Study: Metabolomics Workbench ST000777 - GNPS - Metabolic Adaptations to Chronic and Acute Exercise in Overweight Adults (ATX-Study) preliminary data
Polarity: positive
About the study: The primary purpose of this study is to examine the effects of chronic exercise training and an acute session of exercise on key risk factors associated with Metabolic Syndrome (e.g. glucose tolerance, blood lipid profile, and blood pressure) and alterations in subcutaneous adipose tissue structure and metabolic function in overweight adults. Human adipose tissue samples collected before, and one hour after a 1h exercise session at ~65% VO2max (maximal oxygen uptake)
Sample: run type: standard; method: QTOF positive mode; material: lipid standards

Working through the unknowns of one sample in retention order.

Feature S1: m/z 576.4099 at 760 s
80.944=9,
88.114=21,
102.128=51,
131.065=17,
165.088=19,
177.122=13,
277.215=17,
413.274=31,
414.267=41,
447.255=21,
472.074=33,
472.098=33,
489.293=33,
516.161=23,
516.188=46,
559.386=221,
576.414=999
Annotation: Ion formula probably C30H58NO9+. This spectrum alone may not be enough to confirm it.
Annotated peaks: 576.414 = precursor | 559.386 = C30H55O9+ (NH3 lost) | 413.274 = C19H41O9+ | 277.215 = C18H29O2+

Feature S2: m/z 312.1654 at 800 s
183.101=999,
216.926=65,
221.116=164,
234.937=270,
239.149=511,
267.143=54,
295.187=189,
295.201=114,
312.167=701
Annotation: Ranked ion formulas (unconfirmed): C12H26NO8+ (score 0.44, explains 44%).

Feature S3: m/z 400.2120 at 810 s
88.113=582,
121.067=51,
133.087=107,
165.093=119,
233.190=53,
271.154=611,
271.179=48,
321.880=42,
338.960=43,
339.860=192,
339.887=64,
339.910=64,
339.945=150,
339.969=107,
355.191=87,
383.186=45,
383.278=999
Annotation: Small ions: 133.087 C6H13O3+, 88.113 C5H14N+.

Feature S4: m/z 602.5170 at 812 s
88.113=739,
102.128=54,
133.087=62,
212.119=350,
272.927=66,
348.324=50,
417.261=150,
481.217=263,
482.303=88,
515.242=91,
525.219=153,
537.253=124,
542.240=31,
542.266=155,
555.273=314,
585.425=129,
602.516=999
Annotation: Small ions: 133.087 C6H13O3+, 102.128 C6H16N+, 88.113 C5H14N+.

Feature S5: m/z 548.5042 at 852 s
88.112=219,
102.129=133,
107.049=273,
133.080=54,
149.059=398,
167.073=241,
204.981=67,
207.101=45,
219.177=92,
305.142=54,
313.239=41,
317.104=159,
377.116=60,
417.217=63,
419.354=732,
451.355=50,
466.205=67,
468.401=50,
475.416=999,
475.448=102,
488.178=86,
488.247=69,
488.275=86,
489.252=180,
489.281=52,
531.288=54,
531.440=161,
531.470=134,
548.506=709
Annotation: Ion formula probably C35H66NO3+.
Annotated peaks: 548.506 = precursor | 475.448 = C32H59O2+ (C3H7NO lost) | 475.416 = C31H55O3+ (C4H11N lost) | 419.354 = C27H47O3+ | 207.101 = C12H15O3+ | 149.059 = C9H9O2+ | 107.049 = C7H7O+

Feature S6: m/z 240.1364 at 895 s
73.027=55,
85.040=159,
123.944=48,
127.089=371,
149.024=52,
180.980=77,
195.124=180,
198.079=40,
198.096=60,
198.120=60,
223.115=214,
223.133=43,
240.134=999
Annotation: Small ions: 85.040 C3H5N2O+.

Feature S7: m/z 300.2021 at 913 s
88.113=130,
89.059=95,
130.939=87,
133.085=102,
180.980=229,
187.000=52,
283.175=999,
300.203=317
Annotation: [M+NH4]+ of C12H26O7; probably Hexaethylene glycol, OCCOCCOCCOCCOCCOCCO or a near isomer.
Possible structures for C12H26O7 [M+NH4]+ (probability): Hexaethylene glycol, OCCOCCOCCOCCOCCOCCO (0.45) | none of these (0.55)
Annotated peaks: 300.203 = precursor | 283.175 = C12H27O7+ (NH3 lost) | 133.085 = C6H13O3+ | 89.059 = C4H9O2+

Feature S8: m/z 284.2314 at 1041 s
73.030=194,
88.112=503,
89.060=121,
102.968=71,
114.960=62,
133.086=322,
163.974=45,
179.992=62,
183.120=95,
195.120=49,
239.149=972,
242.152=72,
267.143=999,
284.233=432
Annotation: Small ions: 89.060 C4H9O2+, 88.112 C5H14N+.
